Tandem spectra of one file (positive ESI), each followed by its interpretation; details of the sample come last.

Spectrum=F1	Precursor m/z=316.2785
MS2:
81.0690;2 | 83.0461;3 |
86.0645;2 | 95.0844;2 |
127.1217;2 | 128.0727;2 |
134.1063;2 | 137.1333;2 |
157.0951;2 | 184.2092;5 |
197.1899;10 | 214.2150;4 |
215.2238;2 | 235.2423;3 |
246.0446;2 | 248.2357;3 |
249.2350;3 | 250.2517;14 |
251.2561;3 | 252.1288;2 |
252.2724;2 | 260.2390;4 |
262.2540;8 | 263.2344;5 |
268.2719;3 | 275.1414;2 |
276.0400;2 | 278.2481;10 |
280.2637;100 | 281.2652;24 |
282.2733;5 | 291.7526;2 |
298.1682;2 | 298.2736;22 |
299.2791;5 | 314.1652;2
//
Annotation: Best ion formula, uncertain: C18H38NO3+. Confidence 0.71. Eluted at 298 s.
Annotated peaks: 197.1899 C13H25O+ (loss of C5H13NO2) | 250.2517 C17H32N+ (loss of CH6O3) | 262.2540 C18H32N+ (loss of 3 H2O) | 263.2344 C18H31O+ (loss of 2 H2O + NH3) | 280.2637 C18H34NO+ (loss of 2 H2O) | 298.2736 C18H36NO2+ (loss of H2O)

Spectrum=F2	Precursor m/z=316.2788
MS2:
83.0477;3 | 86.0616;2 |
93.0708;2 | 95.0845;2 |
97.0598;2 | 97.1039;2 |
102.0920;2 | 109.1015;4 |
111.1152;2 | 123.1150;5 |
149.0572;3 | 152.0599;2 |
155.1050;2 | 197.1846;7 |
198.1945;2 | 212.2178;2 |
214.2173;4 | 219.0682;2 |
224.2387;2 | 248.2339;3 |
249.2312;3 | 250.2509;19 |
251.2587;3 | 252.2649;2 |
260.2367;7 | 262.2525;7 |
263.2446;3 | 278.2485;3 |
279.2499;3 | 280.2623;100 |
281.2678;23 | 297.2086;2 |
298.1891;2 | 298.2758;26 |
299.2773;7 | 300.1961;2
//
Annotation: Best ion formula, uncertain: C18H38NO3+. Confidence 0.71. Eluted at 300 s.
Annotated peaks: 123.1150 C9H15+ (loss of C9H23NO3) | 214.2173 C13H28NO+ (loss of C5H10O2) | 250.2509 C17H32N+ (loss of CH6O3) | 262.2525 C18H32N+ (loss of 3 H2O) | 280.2623 C18H34NO+ (loss of 2 H2O) | 298.2758 C18H36NO2+ (loss of H2O)

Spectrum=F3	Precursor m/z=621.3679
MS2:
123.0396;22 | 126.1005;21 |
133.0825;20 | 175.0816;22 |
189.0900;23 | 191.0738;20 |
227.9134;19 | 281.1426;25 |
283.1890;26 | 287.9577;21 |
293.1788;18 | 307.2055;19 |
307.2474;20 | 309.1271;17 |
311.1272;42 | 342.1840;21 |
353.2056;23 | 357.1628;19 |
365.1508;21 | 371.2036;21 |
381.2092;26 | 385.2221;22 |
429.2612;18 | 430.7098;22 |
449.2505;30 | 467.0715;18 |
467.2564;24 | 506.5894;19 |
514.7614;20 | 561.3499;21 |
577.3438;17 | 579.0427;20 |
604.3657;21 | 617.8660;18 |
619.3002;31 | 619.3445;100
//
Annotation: Best ion formula, uncertain: C28H61O10S2+. Another ion of the same compound would help confirm this. Eluted at 322 s.

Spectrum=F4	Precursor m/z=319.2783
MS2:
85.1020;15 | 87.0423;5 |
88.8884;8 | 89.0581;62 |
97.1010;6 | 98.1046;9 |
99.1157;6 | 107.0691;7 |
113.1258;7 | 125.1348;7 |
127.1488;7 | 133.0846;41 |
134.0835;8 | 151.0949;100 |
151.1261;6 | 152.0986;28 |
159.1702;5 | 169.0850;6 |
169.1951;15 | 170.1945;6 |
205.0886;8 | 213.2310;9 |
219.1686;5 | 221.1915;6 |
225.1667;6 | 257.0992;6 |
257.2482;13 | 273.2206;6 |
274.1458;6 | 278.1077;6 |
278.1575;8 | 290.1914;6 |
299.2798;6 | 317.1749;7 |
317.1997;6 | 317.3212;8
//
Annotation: Best ion formula, uncertain: C18H39O4+. Confidence 0.80. Eluted at 344 s.
Annotated peaks: 85.1020 C6H13+ | 87.0423 C4H7O2+ | 97.1010 C7H13+ | 99.1157 C7H15+ | 107.0691 C4H11O3+ | 127.1488 C9H19+ (loss of C9H20O4) | 151.0949 C6H15O4+ (loss of C12H24) | 169.1951 C12H25+ (loss of C6H14O4) | 221.1915 C15H25O+ (loss of C3H14O3) | 257.2482 C16H33O2+ (loss of C2H6O2)
Possible structures for C18H38O4 [M+H]+ (probability): Triethylene Glycol Monododecyl Ether, CCCCCCCCCCCCOCCOCCOCCO (0.21) | something else (0.79)

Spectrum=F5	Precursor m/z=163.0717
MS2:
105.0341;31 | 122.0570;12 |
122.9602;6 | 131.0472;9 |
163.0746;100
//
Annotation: Best ion formula, uncertain: C8H12NaO2+. Eluted at 376 s.

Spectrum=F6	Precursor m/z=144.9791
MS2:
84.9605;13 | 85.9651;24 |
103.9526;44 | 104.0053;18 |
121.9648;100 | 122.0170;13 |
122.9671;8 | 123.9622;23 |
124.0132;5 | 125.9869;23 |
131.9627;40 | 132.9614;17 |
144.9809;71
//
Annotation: Likely inorganic or metal-containing ion. Confidence 0.80. Eluted at 424 s.

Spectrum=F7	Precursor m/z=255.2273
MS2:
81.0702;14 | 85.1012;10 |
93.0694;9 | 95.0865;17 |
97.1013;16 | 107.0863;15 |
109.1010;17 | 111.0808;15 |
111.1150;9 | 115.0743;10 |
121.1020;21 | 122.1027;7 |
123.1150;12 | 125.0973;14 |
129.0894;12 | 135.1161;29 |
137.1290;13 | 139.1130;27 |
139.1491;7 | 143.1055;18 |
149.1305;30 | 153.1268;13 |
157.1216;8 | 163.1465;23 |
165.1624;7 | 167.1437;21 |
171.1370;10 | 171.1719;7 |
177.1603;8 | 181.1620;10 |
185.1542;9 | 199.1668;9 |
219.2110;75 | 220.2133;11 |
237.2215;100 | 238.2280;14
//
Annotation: Best ion formula, uncertain: C16H31O2+. Confidence 0.79. Eluted at 442 s.
Annotated peaks: 81.0702 C6H9+ (loss of C10H22O2) | 85.1012 C6H13+ (loss of C10H18O2) | 93.0694 C7H9+ (loss of C9H22O2) | 95.0865 C7H11+ (loss of C9H20O2) | 97.1013 C7H13+ (loss of C9H18O2) | 107.0863 C8H11+ (loss of C8H20O2) | 109.1010 C8H13+ (loss of C8H18O2) | 111.0808 C7H11O+ (loss of C9H20O) | 111.1150 C8H15+ (loss of C8H16O2) | 115.0743 C6H11O2+ (loss of C10H20) | 121.1020 C9H13+ (loss of C7H18O2) | 123.1150 C9H15+ (loss of C7H16O2) | 125.0973 C8H13O+ (loss of C8H18O) | 129.0894 C7H13O2+ (loss of C9H18) | 135.1161 C10H15+ (loss of C6H16O2) | 139.1130 C9H15O+ (loss of C7H16O) | 139.1491 C10H19+ (loss of C6H12O2) | 143.1055 C8H15O2+ (loss of C8H16) | 153.1268 C10H17O+ (loss of C6H14O) | 157.1216 C9H17O2+ (loss of C7H14) | 165.1624 C12H21+ (loss of C4H10O2) | 167.1437 C11H19O+ (loss of C5H12O) | 171.1370 C10H19O2+ (loss of C6H12) | 185.1542 C11H21O2+ (loss of C5H10) | 199.1668 C12H23O2+ (loss of C4H8) | 219.2110 C16H27+ (loss of 2 H2O) | 237.2215 C16H29O+ (loss of H2O)

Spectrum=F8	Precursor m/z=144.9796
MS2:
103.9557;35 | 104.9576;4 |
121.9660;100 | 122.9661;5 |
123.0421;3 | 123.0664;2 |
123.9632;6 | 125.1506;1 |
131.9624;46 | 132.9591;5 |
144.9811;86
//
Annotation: Likely inorganic or metal-containing ion. Confidence 0.80. Eluted at 491 s.

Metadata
Organism or sample type: Homo sapiens
Acquired on: maXis
Study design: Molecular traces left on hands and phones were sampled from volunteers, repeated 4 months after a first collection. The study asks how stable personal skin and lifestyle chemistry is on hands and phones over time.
Time: 4 months after first collection (Time2)
Material: hand skin swab
Extract: ethanol-water (1:1)
Method: maXis Impact, ESI positive
Dataset: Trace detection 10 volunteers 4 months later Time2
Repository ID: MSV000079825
